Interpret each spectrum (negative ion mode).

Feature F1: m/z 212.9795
picco 59.0141 int. 481, picco 68.9949 int. 432 (CF3-), picco 125.0975 int. 416, picco 139.1131 int. 488, picco 151.1128 int. 813, picco 166.9942 int. 946, picco 168.9897 int. 10000 (C3F7- (loss of CO2)), picco 169.0873 int. 607, picco 169.1236 int. 1014, picco 169.1607 int. 772
ID: Tentatively PFBA, O=C(O)C(F)(F)C(F)(F)C(F)(F)F (C4HF7O2, [M-H]-). The spectrum may be mixed. Retention 899 s. CE 28.
Candidates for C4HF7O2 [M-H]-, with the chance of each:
  PFBA, O=C(O)C(F)(F)C(F)(F)C(F)(F)F (0.56)
  none of these (0.44)

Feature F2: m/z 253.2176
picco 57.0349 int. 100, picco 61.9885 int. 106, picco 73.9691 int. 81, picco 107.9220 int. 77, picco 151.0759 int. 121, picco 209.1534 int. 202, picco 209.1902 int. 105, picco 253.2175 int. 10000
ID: Ion formula C16H29O2-; adduct and structure open. Retention 899 s. CE 28.

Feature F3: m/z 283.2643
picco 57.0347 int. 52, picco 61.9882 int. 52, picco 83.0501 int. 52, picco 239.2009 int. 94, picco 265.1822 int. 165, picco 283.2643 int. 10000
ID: Ion formula C18H35O2-; adduct and structure open. Retention 900 s. CE 28.

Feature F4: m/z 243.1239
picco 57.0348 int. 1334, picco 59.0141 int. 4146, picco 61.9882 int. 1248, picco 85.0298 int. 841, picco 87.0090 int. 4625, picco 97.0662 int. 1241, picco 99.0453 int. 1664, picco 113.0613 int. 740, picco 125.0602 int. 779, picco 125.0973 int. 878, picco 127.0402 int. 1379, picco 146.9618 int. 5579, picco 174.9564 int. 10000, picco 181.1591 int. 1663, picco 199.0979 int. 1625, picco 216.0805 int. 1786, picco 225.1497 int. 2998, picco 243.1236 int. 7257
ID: Tentative composition C12H19O5-. The spectrum may be mixed. Retention 899 s. CE 28.

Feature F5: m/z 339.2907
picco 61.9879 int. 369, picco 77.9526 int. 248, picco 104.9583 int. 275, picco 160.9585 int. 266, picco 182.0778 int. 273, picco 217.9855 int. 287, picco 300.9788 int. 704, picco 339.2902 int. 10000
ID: Tentative composition C21H39O3-. The spectrum may be mixed. Retention 898 s. CE 28.

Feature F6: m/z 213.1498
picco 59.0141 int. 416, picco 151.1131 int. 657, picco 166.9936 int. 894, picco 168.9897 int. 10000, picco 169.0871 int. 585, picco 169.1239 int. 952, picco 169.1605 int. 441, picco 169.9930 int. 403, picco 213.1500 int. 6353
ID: Ion formula C12H21O3-; adduct and structure open. Some main peaks are unassigned, so the spectrum may be mixed. The spectrum may be mixed. Retention 900 s. CE 28.

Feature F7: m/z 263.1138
picco 53.9272 int. 1954, picco 57.0346 int. 1982 (C3H5O-), picco 152.0478 int. 3584 (C8H8O3-•), picco 174.8953 int. 1692, picco 215.7660 int. 3384, picco 217.1086 int. 10000 (C10H17O5- (loss of CH2O2))
ID: Tentative composition C11H19O7-. The spectrum may be mixed. Retention 899 s. CE 28.

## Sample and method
Sample origin: Mus musculus
Acquired on: Thermo Q Exactive HF hybrid Orbitrap
Study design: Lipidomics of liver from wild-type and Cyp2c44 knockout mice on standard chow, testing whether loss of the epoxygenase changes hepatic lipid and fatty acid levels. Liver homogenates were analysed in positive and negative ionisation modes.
Medium: standard chow diet
Material: liver
Project: Untargeted lipidomics of WT and Cyp2c44(-/-) mice liver.
Repository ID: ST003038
